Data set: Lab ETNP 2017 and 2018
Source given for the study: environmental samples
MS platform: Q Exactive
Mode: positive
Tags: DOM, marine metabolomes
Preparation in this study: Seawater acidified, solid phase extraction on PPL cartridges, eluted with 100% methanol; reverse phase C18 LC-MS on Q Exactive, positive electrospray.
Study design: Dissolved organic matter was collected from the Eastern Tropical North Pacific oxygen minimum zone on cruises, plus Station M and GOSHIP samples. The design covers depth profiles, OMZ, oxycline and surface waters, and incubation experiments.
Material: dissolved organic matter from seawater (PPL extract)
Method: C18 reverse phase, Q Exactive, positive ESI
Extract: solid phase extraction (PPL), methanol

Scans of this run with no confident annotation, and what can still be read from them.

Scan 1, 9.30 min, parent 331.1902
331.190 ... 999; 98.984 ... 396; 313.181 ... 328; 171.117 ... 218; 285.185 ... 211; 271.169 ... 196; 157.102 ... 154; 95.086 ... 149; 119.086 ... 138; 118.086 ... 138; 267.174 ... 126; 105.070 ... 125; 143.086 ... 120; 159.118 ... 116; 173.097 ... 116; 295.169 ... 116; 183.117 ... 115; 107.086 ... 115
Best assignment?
Ion formula C20H27O4+; adduct and structure open.
Fragment ions: m/z 331.190 precursor; m/z 313.181 C20H25O3+ (H2O lost); m/z 295.169 C20H23O2+ (2 H2O lost); m/z 285.185 C19H25O2+ (CH2O2 lost); m/z 271.169 C18H23O2+ (C2H4O2 lost); m/z 267.174 C19H23O+ (CH2O2 + H2O lost); m/z 183.117 C14H15+ (C6H12O4 lost); m/z 173.097 C12H13O+ (C8H14O3 lost); m/z 171.117 C13H15+ (C7H12O4 lost); m/z 159.118 C12H15+ (C8H12O4 lost); m/z 157.102 C12H13+ (C8H14O4 lost); m/z 143.086 C11H11+ (C9H16O4 lost); m/z 119.086 C9H11+; m/z 107.086 C8H11+; m/z 105.070 C8H9+; m/z 95.086 C7H11+

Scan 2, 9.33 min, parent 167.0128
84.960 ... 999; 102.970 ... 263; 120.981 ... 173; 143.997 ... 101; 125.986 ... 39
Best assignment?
Likely inorganic or metal-containing ion.

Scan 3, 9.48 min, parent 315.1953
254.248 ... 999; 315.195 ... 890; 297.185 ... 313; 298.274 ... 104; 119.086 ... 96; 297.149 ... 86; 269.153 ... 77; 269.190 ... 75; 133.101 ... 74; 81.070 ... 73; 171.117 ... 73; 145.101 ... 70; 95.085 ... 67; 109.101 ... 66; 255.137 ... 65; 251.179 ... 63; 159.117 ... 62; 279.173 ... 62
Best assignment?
Ion formula C20H27O3+; adduct and structure open.

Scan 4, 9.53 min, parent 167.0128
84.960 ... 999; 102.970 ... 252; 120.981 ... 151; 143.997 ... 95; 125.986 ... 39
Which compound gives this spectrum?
Likely inorganic or metal-containing ion.

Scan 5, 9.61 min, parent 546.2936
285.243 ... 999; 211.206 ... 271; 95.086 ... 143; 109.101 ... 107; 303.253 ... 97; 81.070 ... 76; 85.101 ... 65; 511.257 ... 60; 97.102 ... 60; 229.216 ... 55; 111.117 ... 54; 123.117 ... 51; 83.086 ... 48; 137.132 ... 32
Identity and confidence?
Tentatively the lipid SQMG 14:0 (C23H44O11S, [M+NH4]+).
Fragment ions: m/z 511.257 C23H43O10S+ (H2O + NH3 lost); m/z 303.253 C17H35O4+; m/z 285.243 C17H33O3+; m/z 229.216 C14H29O2+; m/z 211.206 C14H27O+; m/z 123.117 C9H15+; m/z 111.117 C8H15+; m/z 109.101 C8H13+; m/z 97.102 C7H13+; m/z 95.086 C7H11+; m/z 85.101 C6H13+; m/z 83.086 C6H11+; m/z 81.070 C6H9+

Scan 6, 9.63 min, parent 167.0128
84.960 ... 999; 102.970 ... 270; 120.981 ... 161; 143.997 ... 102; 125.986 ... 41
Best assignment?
Likely inorganic or metal-containing ion.

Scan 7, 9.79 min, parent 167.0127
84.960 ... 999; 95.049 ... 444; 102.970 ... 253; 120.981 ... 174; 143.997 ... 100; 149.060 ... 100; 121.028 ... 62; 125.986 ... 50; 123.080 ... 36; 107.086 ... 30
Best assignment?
Likely inorganic or metal-containing ion.

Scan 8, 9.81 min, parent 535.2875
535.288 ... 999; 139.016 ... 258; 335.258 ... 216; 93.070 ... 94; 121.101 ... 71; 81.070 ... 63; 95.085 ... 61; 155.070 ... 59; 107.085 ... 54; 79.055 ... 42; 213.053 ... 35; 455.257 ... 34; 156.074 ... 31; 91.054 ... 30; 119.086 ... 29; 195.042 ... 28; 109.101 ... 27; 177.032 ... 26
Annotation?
Ion C27H44NaO9+, likely [M+Na]+ of C27H44O9; structure open. This ion alone may not settle the call.
Fragment ions: m/z 535.288 precursor; m/z 335.258 C21H35O3+; m/z 213.053 C11H10NaO3+; m/z 155.070 C8H11O3+; m/z 121.101 C9H13+; m/z 119.086 C9H11+; m/z 109.101 C8H13+; m/z 107.085 C8H11+; m/z 95.085 C7H11+; m/z 93.070 C7H9+; m/z 91.054 C7H7+; m/z 81.070 C6H9+; m/z 79.055 C6H7+

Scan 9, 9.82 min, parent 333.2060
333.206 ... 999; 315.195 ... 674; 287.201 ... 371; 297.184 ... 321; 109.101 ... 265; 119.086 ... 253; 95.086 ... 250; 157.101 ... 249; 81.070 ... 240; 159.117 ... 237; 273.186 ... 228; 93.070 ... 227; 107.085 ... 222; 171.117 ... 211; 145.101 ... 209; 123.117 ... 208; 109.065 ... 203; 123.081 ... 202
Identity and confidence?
Ion C20H29O4+, likely [M+H]+ of C20H28O4; structure open.
Fragment ions: m/z 333.206 precursor; m/z 315.195 C20H27O3+ (H2O lost); m/z 287.201 C19H27O2+ (CH2O2 lost); m/z 273.186 C18H25O2+ (C2H4O2 lost); m/z 171.117 C13H15+ (C7H14O4 lost); m/z 159.117 C12H15+ (C8H14O4 lost); m/z 157.101 C12H13+ (C8H16O4 lost); m/z 123.117 C9H15+; m/z 123.081 C8H11O+; m/z 119.086 C9H11+; m/z 109.101 C8H13+; m/z 109.065 C7H9O+; m/z 107.085 C8H11+; m/z 95.086 C7H11+; m/z 93.070 C7H9+; m/z 81.070 C6H9+
Chance of each structure for C20H28O4 [M+H]+: Crinipellin I, CC(C)C1CCC23CC4C(C)C(=O)C5OC54C2(C)C(=O)C(O)C13C: 0.06; Jatrointelone L from S.guyanensis, CC1CC2C(CCC3(C)OC3C3=C(C1=O)C(O)C(C)C3=O)C2(C)C: 0.04; CC(C)(O)c1ccc2c(c1)C(O)CC1C(C)(C(=O)O)CCCC21C: 0.03; other: 0.87

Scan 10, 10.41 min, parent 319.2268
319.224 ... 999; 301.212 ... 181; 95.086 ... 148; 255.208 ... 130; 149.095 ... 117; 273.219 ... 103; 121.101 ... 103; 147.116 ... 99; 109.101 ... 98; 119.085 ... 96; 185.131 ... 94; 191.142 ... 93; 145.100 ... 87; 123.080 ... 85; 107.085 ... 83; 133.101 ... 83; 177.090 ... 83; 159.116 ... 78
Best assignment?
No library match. No formula scored well. Low-mass fragments fit 133.101 C10H13+, 121.101 C9H13+, 119.085 C9H11+, 95.086 C7H11+.

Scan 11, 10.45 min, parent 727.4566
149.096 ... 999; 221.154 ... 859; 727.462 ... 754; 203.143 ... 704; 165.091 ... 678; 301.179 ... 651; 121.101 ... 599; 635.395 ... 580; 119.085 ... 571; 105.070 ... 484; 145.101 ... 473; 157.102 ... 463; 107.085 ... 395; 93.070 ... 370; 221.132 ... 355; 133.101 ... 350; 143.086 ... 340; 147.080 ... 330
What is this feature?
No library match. Formula candidates: C46H63O7+ (100% of fragment height). If right, neutral C46H62O7, [M+H]+. Assuming C46H63O7+: fragment formulas: 635.395 C39H55O7+, 301.179 C19H25O3+, 221.154 C14H21O2+, 221.132 C17H17+, 203.143 C14H19O+, 165.091 C10H13O2+, 157.102 C12H13+, 149.096 C10H13O+, 147.080 C10H11O+, 143.086 C11H11+, 133.101 C10H13+, 121.101 C9H13+, 119.085 C9H11+, 107.085 C8H11+, 105.070 C8H9+, 93.070 C7H9+.

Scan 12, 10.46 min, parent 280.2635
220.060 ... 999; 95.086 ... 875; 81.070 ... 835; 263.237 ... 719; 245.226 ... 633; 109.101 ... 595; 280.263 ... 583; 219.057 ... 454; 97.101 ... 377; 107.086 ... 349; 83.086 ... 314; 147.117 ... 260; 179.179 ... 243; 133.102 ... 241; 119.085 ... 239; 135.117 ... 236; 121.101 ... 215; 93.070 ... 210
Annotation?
Ion formula C18H34NO+; adduct and structure open.
Fragment ions: m/z 280.263 precursor; m/z 263.237 C18H31O+ (NH3 lost); m/z 245.226 C18H29+ (H2O + NH3 lost); m/z 179.179 C13H23+ (C5H11NO lost); m/z 147.117 C11H15+ (C7H19NO lost); m/z 135.117 C10H15+ (C8H19NO lost); m/z 133.102 C10H13+ (C8H21NO lost); m/z 121.101 C9H13+ (C9H21NO lost); m/z 119.085 C9H11+ (C9H23NO lost); m/z 109.101 C8H13+ (C10H21NO lost); m/z 107.086 C8H11+ (C10H23NO lost); m/z 97.101 C7H13+ (C11H21NO lost); m/z 95.086 C7H11+ (C11H23NO lost); m/z 93.070 C7H9+ (C11H25NO lost); m/z 83.086 C6H11+ (C12H23NO lost); m/z 81.070 C6H9+ (C12H25NO lost)

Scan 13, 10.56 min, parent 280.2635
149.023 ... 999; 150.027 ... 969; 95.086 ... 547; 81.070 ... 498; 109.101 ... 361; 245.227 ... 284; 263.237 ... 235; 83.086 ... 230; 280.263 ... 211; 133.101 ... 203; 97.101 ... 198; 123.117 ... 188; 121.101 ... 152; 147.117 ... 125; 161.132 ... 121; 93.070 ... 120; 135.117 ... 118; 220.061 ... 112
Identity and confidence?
Best ion formula, uncertain: C18H34NO+.
Fragment ions: m/z 280.263 precursor; m/z 263.237 C18H31O+ (NH3 lost); m/z 245.227 C18H29+ (H2O + NH3 lost); m/z 147.117 C11H15+ (C7H19NO lost); m/z 135.117 C10H15+ (C8H19NO lost); m/z 133.101 C10H13+ (C8H21NO lost); m/z 123.117 C9H15+ (C9H19NO lost); m/z 121.101 C9H13+ (C9H21NO lost); m/z 109.101 C8H13+ (C10H21NO lost); m/z 97.101 C7H13+ (C11H21NO lost); m/z 95.086 C7H11+ (C11H23NO lost); m/z 93.070 C7H9+ (C11H25NO lost); m/z 83.086 C6H11+ (C12H23NO lost); m/z 81.070 C6H9+ (C12H25NO lost)

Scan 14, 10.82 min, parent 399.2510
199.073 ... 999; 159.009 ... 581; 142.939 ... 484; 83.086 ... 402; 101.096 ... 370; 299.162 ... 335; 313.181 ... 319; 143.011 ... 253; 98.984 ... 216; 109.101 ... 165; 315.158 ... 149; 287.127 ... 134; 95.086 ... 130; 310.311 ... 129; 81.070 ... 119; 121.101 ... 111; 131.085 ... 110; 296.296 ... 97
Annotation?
Tentatively Tri(butoxyethyl)phosphate, CCCCOCCOP(=O)(OCCOCCCC)OCCOCCCC (C18H39O7P, [M+H]+).
Fragment ions: m/z 299.162 C12H28O6P+ (C6H12O lost); m/z 199.073 C6H16O5P+; m/z 143.011 C2H8O5P+; m/z 131.085 C10H11+; m/z 121.101 C9H13+; m/z 109.101 C8H13+; m/z 101.096 C6H13O+; m/z 98.984 H4O4P+; m/z 95.086 C7H11+; m/z 83.086 C6H11+; m/z 81.070 C6H9+
Chance of each structure for C18H39O7P [M+H]+: Tri(butoxyethyl)phosphate, CCCCOCCOP(=O)(OCCOCCCC)OCCOCCCC: 0.62; other: 0.38

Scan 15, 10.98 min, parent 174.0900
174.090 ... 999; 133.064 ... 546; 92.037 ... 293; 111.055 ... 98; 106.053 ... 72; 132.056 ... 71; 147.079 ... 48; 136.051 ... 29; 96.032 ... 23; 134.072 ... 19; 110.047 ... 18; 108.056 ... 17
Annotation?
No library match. No formula scored well. Low-mass fragments fit 132.056 C7H6N3+.

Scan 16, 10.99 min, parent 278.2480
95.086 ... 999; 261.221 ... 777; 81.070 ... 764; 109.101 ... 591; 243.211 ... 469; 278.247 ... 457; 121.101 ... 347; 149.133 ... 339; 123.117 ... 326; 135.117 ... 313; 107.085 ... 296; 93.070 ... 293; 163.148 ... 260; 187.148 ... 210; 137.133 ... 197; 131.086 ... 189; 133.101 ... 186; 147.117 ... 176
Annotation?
Likely the lipid FA 18:3 amide (C18H31NO, [M+H]+).
Fragment ions: m/z 278.247 precursor; m/z 261.221 C18H29O+ (NH3 lost); m/z 243.211 C18H27+ (H2O + NH3 lost); m/z 163.148 C12H19+ (C6H13NO lost); m/z 149.133 C11H17+ (C7H15NO lost); m/z 147.117 C11H15+ (C7H17NO lost); m/z 137.133 C10H17+ (C8H15NO lost); m/z 135.117 C10H15+ (C8H17NO lost); m/z 133.101 C10H13+ (C8H19NO lost); m/z 131.086 C10H11+ (C8H21NO lost); m/z 123.117 C9H15+ (C9H17NO lost); m/z 121.101 C9H13+ (C9H19NO lost); m/z 109.101 C8H13+ (C10H19NO lost); m/z 107.085 C8H11+ (C10H21NO lost); m/z 95.086 C7H11+ (C11H21NO lost); m/z 93.070 C7H9+ (C11H23NO lost); m/z 81.070 C6H9+ (C12H23NO lost)

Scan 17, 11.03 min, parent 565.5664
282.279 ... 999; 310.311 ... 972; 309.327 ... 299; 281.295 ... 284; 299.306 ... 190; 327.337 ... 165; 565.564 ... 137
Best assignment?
[M+H]+ of C36H72N2O2; probably N-[2-(hexadecanoylamino)ethyl]octadecanamide, CCCCCCCCCCCCCCCCCC(=O)NCCNC(=O)CCCCCCCCCCCCCCC or a near isomer. Likely class: Fatty Acyls.
Fragment ions: m/z 565.564 precursor; m/z 327.337 C20H43N2O+; m/z 310.311 C20H40NO+; m/z 309.327 C20H41N2+; m/z 299.306 C18H39N2O+; m/z 282.279 C18H36NO+; m/z 281.295 C18H37N2+
Chance of each structure for C36H72N2O2 [M+H]+: N-[2-(hexadecanoylamino)ethyl]octadecanamide, CCCCCCCCCCCCCCCCCC(=O)NCCNC(=O)CCCCCCCCCCCCCCC: 0.73; other: 0.27

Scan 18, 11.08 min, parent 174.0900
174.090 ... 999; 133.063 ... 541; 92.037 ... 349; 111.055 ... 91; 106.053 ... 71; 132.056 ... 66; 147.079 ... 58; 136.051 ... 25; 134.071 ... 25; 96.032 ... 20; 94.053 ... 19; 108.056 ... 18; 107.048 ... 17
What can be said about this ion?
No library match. No formula scored well. Mass differences fit HCN to 147.079. Low-mass fragments fit 132.056 C7H6N3+.

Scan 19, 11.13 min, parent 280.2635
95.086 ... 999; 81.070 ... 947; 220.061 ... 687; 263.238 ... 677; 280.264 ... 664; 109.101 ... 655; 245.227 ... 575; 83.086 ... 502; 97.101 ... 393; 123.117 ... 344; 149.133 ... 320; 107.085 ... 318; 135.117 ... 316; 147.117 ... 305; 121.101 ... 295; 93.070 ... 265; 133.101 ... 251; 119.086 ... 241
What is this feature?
Likely the lipid FA 18:2 amide (C18H33NO, [M+H]+).
Fragment ions: m/z 280.264 precursor; m/z 263.238 C18H31O+ (NH3 lost); m/z 245.227 C18H29+ (H2O + NH3 lost); m/z 149.133 C11H17+ (C7H17NO lost); m/z 147.117 C11H15+ (C7H19NO lost); m/z 135.117 C10H15+ (C8H19NO lost); m/z 133.101 C10H13+ (C8H21NO lost); m/z 123.117 C9H15+ (C9H19NO lost); m/z 121.101 C9H13+ (C9H21NO lost); m/z 119.086 C9H11+ (C9H23NO lost); m/z 109.101 C8H13+ (C10H21NO lost); m/z 107.085 C8H11+ (C10H23NO lost); m/z 97.101 C7H13+ (C11H21NO lost); m/z 95.086 C7H11+ (C11H23NO lost); m/z 93.070 C7H9+ (C11H25NO lost); m/z 83.086 C6H11+ (C12H23NO lost); m/z 81.070 C6H9+ (C12H25NO lost)

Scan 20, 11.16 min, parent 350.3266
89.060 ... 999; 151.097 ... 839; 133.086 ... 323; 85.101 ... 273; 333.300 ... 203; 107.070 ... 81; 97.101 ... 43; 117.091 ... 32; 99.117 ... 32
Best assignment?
Tentatively 2-[2-(2-tridecoxyethoxy)ethoxy]ethanol, CCCCCCCCCCCCCOCCOCCOCCO or a related isomer (C19H40O4, [M+NH4]+). Likely class: Organooxygen compounds.
Fragment ions: m/z 333.300 C19H41O4+ (NH3 lost); m/z 151.097 C6H15O4+ (C13H29N lost); m/z 107.070 C4H11O3+; m/z 97.101 C7H13+; m/z 85.101 C6H13+
Chance of each structure for C19H40O4 [M+NH4]+: 2-[2-(2-tridecoxyethoxy)ethoxy]ethanol, CCCCCCCCCCCCCOCCOCCOCCO: 0.55; 2-[2-[2-(11-methyldodecoxy)ethoxy]ethoxy]ethanol, CC(C)CCCCCCCCCCOCCOCCOCCO: 0.07; other: 0.38

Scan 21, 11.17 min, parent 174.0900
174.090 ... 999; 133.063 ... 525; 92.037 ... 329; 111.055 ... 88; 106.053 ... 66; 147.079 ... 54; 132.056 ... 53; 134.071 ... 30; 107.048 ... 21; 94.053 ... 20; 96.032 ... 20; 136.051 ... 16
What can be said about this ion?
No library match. No formula scored well. Mass differences fit HCN to 147.079. Low-mass fragments fit 134.071 C7H8N3+, 132.056 C7H6N3+.

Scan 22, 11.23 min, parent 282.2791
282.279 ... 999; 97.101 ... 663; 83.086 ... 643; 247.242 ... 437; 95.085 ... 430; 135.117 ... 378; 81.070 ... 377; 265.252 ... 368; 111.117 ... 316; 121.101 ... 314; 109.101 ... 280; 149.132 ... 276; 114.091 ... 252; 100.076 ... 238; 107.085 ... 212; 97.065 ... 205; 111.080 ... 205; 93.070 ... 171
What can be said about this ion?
Tentatively the lipid FA 18:1 amide (C18H35NO, [M+H]+).
Fragment ions: m/z 282.279 precursor; m/z 265.252 C18H33O+ (NH3 lost); m/z 247.242 C18H31+ (H2O + NH3 lost); m/z 149.132 C11H17+ (C7H19NO lost); m/z 135.117 C10H15+ (C8H21NO lost); m/z 121.101 C9H13+ (C9H23NO lost); m/z 114.091 C6H12NO+ (C12H24 lost); m/z 111.117 C8H15+ (C10H21NO lost); m/z 111.080 C7H11O+ (C11H25N lost); m/z 109.101 C8H13+ (C10H23NO lost); m/z 107.085 C8H11+ (C10H25NO lost); m/z 100.076 C5H10NO+ (C13H26 lost); m/z 97.101 C7H13+ (C11H23NO lost); m/z 97.065 C6H9O+ (C12H27N lost); m/z 95.085 C7H11+ (C11H25NO lost); m/z 93.070 C7H9+ (C11H27NO lost); m/z 83.086 C6H11+ (C12H25NO lost); m/z 81.070 C6H9+

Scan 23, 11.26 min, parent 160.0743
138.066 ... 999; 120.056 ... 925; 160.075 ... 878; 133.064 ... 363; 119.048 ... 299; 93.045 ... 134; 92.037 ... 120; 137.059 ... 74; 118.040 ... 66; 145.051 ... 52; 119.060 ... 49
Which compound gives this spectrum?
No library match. No formula scored well. Mass differences fit HCN to 133.064. Low-mass fragments fit 145.051 C7H5N4+, 120.056 C6H6N3+, 118.040 C6H4N3+, 93.045 C5H5N2+.

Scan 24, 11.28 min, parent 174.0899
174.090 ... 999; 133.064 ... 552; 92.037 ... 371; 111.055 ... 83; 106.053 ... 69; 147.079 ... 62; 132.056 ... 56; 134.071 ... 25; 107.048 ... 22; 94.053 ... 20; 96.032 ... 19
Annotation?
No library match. No formula scored well. Mass differences fit HCN to 147.079. Low-mass fragments fit 132.056 C7H6N3+.

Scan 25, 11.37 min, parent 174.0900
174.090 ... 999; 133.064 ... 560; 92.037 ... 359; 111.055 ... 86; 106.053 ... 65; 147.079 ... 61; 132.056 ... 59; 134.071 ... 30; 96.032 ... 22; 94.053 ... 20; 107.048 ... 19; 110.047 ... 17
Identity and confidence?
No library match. No formula scored well. Mass differences fit HCN to 147.079. Low-mass fragments fit 134.071 C7H8N3+, 132.056 C7H6N3+.
